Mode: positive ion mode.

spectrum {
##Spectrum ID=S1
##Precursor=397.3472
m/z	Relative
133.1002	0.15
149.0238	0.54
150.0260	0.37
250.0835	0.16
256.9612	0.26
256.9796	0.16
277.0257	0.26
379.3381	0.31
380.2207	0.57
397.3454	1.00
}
Neutral losses: H2O to 379.3381. Formula: undetermined. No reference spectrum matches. RT = 4.4 min

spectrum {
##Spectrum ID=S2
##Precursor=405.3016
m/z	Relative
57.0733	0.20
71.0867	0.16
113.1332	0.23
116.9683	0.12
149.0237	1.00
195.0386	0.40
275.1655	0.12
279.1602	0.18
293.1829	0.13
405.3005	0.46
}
Low-mass fragments fit 113.1332 C8H17+, 71.0867 C5H11+. Formula: undetermined. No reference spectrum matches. RT = 4.4 min

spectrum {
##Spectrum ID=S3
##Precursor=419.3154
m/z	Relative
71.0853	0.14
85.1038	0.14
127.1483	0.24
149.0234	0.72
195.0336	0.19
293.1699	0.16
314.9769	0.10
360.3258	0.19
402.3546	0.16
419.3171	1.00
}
Ion C26H43O4+, likely [M+H]+ of C26H42O4; structure open. Estimated probability 0.85. RT = 4.5 min.
Peak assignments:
- 419.3171 = precursor
- 149.0234 = C8H5O3+
- 127.1483 = C9H19+
- 71.0853 = C5H11+
Chance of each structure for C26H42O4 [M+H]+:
- Diisononyl phthalate, CC(C)CCCCCCOC(=O)c1ccccc1C(=O)OCCCCCCC(C)C 11%
- Bis(3,5,5-trimethylhexyl) phthalate, CC(CCOC(=O)c1ccccc1C(=O)OCCC(C)CC(C)(C)C)CC(C)(C)C 6%
- not listed 83%

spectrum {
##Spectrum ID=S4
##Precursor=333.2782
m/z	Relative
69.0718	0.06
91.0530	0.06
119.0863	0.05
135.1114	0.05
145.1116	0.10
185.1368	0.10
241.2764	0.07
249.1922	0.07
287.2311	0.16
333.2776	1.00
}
Low-mass fragments fit 119.0863 C9H11+. Formula: undetermined. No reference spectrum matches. RT = 4.5 min

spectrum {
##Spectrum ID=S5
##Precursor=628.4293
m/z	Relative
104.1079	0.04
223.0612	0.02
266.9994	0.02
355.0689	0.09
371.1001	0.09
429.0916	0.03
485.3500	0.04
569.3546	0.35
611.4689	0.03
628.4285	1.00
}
Ion C32H64NNaO7P+, likely [M+Na]+ of C32H64NO7P; structure open. Estimated probability 0.87. RT = 4.5 min.
Peak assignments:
- 628.4285 = precursor
- 569.3546 = C29H55NaO7P+ loss of C3H9N
- 104.1079 = C5H14NO+

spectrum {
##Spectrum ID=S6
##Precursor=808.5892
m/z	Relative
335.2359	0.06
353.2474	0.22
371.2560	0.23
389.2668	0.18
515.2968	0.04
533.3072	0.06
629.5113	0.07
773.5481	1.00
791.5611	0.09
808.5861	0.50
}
Ion formula probably C46H82NO10+. RT = 4.8 min

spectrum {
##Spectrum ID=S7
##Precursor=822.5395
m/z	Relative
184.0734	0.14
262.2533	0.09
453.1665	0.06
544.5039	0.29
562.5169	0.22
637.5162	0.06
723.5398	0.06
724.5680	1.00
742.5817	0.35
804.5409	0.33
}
Ion C42H80NO12S+, likely [M+H]+ of C42H79NO12S; structure open. Estimated probability 0.75. RT = 5.0 min.
Peak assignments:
- 742.5817 = C42H80NO9+ loss of SO3
- 724.5680 = C42H78NO8+ loss of H2O4S
- 562.5169 = C36H68NO3+
- 262.2533 = C18H32N+

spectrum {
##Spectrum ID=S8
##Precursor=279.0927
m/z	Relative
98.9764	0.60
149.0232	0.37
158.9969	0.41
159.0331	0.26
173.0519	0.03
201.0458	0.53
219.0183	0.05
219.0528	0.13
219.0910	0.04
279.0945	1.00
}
The ion is C18H16OP+. Some main peaks are unassigned, so the spectrum may be mixed. RT = 5.1 min

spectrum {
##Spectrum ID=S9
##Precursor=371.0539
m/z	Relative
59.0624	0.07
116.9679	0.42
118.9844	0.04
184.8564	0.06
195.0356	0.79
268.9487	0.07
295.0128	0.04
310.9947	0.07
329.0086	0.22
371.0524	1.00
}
Likely metal adduct ion. Estimated probability 0.78. RT = 5.1 min

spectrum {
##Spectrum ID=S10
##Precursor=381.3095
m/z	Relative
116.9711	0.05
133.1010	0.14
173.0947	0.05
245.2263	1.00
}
Ranked ion formulas (unconfirmed): C22H41N2O3+, score 0.46. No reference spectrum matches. RT = 5.1 min

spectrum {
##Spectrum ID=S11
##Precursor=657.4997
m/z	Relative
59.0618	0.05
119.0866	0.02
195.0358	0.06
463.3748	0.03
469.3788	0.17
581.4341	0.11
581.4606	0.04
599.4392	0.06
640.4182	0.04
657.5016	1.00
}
Low-mass fragments fit 119.0866 C9H11+, 59.0618 C2H7N2+. Formula: undetermined. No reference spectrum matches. RT = 5.1 min

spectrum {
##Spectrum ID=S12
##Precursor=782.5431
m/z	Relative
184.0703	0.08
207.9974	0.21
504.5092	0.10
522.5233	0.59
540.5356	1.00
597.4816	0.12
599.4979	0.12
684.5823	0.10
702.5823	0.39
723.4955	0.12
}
Ion C40H80NO11S+, likely [M+H]+ of C40H79NO11S; structure open. Likely class: Sphingolipids. Estimated probability 0.89. RT = 5.2 min.
Peak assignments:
- 684.5823 = C40H78NO7+ loss of H2O4S
- 540.5356 = C34H70NO3+
- 522.5233 = C34H68NO2+

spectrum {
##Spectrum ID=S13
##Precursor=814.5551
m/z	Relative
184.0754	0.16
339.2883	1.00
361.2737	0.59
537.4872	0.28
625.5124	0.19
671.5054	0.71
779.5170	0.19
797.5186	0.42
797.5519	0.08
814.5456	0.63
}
Formula: undetermined. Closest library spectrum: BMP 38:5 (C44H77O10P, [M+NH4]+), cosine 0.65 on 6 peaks; too weak to name it. RT = 5.2 min

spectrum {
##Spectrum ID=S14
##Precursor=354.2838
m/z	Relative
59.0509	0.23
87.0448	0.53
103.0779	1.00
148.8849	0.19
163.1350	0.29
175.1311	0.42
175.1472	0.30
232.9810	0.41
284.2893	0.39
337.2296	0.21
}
Low-mass fragments fit 87.0448 C4H7O2+. Formula: undetermined. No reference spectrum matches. RT = 5.2 min

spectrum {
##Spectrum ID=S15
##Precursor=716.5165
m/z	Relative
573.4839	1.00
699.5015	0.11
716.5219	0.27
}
Ranked ion formulas (unconfirmed): C39H75NO8P+, score 0.24. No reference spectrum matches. RT = 5.3 min

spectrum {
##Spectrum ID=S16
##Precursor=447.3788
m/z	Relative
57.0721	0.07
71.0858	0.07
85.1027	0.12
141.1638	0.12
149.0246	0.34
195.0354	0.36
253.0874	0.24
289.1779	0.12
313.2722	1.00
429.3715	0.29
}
Ion formula probably C29H51O3+. Estimated probability 0.62. RT = 5.6 min.
Peak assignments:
- 429.3715 = C29H49O2+ loss of H2O
- 313.2722 = C19H37O3+
- 141.1638 = C10H21+
- 85.1027 = C6H13+
- 71.0858 = C5H11+
Chance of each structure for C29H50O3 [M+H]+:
- Tocopherylquinone, CC1=C(C)C(=O)C(CCC(C)(O)CCCC(C)CCCC(C)CCCC(C)C)=C(C)C1=O 48%
- not listed 52%

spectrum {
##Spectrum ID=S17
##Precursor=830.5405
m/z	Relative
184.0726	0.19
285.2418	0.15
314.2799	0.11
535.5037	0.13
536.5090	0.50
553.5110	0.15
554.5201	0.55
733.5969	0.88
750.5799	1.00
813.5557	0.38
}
Likely the lipid SHexCer 36:1;O2 (C42H81NO11S, [M+Na]+). Another ion of the same compound would help confirm this. Estimated probability 0.88. RT = 5.6 min.
Peak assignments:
- 536.5090 = C34H66NO3+
- 535.5037 = C33H68NaO3+
- 314.2799 = C20H37NNa+
- 285.2418 = C17H33O3+

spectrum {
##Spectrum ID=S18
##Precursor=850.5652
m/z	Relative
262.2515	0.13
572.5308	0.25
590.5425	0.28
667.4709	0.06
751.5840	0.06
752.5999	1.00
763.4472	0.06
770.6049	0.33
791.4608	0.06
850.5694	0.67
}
Tentatively the lipid SHexCer 38:2;O3 (C44H83NO12S, [M+H]+). Estimated probability 0.59. RT = 5.6 min.
Peak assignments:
- 850.5694 = precursor
- 752.5999 = C44H82NO8+ loss of H2O4S
- 262.2515 = C18H32N+

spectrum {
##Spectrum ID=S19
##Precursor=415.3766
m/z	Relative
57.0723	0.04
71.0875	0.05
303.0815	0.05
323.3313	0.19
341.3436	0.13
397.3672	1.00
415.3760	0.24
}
Tentatively the lipid MG 22:0 (C25H50O4, [M+H]+). Estimated probability 0.62. RT = 5.6 min.
Peak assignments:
- 415.3760 = precursor
- 397.3672 = C25H49O3+ loss of H2O
- 341.3436 = C22H45O2+ loss of C3H6O2
- 323.3313 = C22H43O+ loss of C3H8O3

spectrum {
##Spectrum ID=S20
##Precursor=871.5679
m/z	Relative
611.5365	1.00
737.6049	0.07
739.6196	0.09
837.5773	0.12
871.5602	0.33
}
Likely the lipid PI O-38:5 (C47H83O12P, [M+H]+). Estimated probability 0.81. RT = 5.7 min

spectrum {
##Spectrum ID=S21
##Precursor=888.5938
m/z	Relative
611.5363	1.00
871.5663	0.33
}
Ion C47H87NO12P+, likely [M+NH4]+ of C47H83O12P; structure open. Likely class: Glycerophospholipids. Estimated probability 0.82. RT = 5.7 min.
Peak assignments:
- 871.5663 = C47H84O12P+ loss of NH3

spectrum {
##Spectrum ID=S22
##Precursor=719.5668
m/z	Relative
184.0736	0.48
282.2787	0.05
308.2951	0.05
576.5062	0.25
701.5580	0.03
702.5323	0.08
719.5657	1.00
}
Ion formula probably C39H80N2O7P+. Estimated probability 0.65. RT = 5.8 min.
Peak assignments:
- 719.5657 = precursor
- 701.5580 = C39H78N2O6P+ loss of H2O
- 308.2951 = C20H38NO+
- 282.2787 = C18H36NO+
- 184.0736 = C5H15NO4P+

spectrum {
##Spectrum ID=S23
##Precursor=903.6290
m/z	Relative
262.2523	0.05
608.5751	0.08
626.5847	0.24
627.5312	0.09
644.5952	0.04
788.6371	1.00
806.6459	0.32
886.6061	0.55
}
Ion formula probably C46H92N2NaO11S+. Another ion of the same compound would help confirm this. Estimated probability 0.55. RT = 5.9 min.
Peak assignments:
- 886.6061 = C46H89NNaO11S+ loss of NH3
- 806.6459 = C46H89NNaO8+ loss of H3NO3S
- 644.5952 = C40H79NNaO3+
- 626.5847 = C40H77NNaO2+

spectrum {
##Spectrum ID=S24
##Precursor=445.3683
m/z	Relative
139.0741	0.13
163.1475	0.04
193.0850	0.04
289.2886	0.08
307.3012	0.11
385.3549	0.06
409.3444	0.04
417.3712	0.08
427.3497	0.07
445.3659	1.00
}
The ion is C29H49O3+. Estimated probability 0.98. RT = 6.0 min.
Peak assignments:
- 445.3659 = precursor
- 417.3712 = C28H49O2+ loss of CO
- 409.3444 = C29H45O+ loss of 2 H2O
- 307.3012 = C21H39O+
- 289.2886 = C21H37+
- 193.0850 = C11H13O3+
- 163.1475 = C12H19+
Chance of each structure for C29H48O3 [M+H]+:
- CC(=CCC1=C(C)C(=O)C2(C)OC2(C)C1=O)CCCC(C)CCCC(C)CCCC(C)C 7%
- Cc1c(C)c2c(c(C=O)c1O)CCC(C)(CCCC(C)CCCC(C)CCCC(C)C)O2 4%
- not listed 89%

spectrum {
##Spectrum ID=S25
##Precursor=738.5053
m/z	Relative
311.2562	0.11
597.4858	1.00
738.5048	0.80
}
The ion is C41H73NO8P+. RT = 6.0 min

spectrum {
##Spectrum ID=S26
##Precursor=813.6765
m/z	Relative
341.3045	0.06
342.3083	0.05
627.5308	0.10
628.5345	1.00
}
Tentatively the lipid SM 42:2;O2 (C47H93N2O6P, [M+H]+). A better scan would help confirm this. Estimated probability 0.58. RT = 6.0 min.
Peak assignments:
- 341.3045 = C21H41O3+

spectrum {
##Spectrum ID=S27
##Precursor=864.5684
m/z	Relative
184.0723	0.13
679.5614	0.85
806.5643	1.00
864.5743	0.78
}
Likely the lipid PS 42:6 (C48H82NO10P, [M+H]+). Estimated probability 0.88. RT = 6.0 min.
Peak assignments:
- 864.5743 = precursor
- 806.5643 = C46H81NO8P+ loss of C2H2O2
- 184.0723 = C5H15NO4P+

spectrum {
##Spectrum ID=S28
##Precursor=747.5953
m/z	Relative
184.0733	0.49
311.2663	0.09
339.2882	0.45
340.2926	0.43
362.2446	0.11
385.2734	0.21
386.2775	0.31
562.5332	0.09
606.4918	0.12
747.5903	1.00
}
Ion C41H84N2O7P+, likely [M+H]+ of C41H83N2O7P; structure open. Estimated probability 0.72. RT = 6.1 min.
Peak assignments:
- 362.2446 = C18H37NO4P+
- 339.2882 = C21H39O3+
- 184.0733 = C5H15NO4P+

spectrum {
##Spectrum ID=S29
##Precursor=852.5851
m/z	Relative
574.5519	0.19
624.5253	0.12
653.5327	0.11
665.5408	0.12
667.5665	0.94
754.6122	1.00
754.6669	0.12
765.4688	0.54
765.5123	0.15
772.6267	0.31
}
The ion is C44H86NO12S+. A better scan would help confirm this. Estimated probability 0.91. RT = 6.1 min.
Peak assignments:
- 772.6267 = C44H86NO9+ loss of SO3
- 667.5665 = C41H79O4S+
- 624.5253 = C37H70NO6+

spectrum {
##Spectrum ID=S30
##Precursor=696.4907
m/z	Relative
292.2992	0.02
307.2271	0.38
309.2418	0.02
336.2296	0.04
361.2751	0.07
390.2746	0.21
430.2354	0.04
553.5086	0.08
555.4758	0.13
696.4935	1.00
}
Tentatively the lipid PE O-34:5 (C39H70NO7P, [M+H]+). Estimated probability 0.59. RT = 6.1 min.
Peak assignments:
- 696.4935 = precursor
- 555.4758 = C37H63O3+
- 430.2354 = C21H37NO6P+
- 390.2746 = C20H41NO4P+
- 361.2751 = C23H37O3+
- 336.2296 = C16H35NO4P+
- 309.2418 = C19H33O3+
- 307.2271 = C19H31O3+
- 292.2992 = C20H38N+

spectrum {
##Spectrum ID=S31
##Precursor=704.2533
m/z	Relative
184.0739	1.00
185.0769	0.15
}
Ranked ion formulas (unconfirmed): C38H39N3NaO9+, score 0.49. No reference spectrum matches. RT = 6.1 min

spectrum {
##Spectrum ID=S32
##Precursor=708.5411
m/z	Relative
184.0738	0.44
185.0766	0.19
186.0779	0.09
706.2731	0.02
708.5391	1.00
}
Likely the lipid PC 30:0 (C38H76NO8P, [M+H]+). What was isolated is the M+2 isotope of that ion. Estimated probability 0.76. RT = 6.2 min

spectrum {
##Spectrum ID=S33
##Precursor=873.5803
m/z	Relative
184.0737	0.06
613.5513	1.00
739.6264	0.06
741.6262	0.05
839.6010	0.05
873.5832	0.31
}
Ion formula probably C47H86O12P+. Another ion of the same compound would help confirm this. Estimated probability 0.58. RT = 6.2 min.
Peak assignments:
- 873.5832 = precursor
- 741.6262 = C44H85O8+

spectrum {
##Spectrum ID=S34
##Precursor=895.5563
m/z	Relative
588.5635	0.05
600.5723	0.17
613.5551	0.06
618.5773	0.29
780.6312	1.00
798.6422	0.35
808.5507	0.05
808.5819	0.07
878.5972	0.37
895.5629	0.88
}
Ion formula probably C47H85NaO12P+. Some main peaks are unassigned, so the spectrum may be mixed. RT = 6.2 min

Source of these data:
Organism or sample type: Mus musculus
Material: sciatic nerve
Time: 36 weeks of age
Strain: BL6 (C57BL/6J)
Treatment: control diet
Genotype: wild type
Method: QTOF positive mode
Title: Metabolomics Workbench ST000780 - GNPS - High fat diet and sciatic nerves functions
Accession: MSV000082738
